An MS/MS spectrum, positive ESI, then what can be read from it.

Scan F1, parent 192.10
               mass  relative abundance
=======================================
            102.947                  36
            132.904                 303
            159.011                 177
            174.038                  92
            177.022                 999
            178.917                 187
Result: Likely inorganic or metal-containing ion. A better scan would help confirm this. (p = 0.78). Retention 8.4 min.

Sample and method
Species: Mus musculus
MS platform: ABI Sciex 5600 TripleTOF
Preparation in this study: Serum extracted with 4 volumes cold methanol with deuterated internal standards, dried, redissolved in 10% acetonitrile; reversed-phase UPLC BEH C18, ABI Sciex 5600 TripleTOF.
Material: serum
Treatment: none (chow diet)
Genotype: wild type
Run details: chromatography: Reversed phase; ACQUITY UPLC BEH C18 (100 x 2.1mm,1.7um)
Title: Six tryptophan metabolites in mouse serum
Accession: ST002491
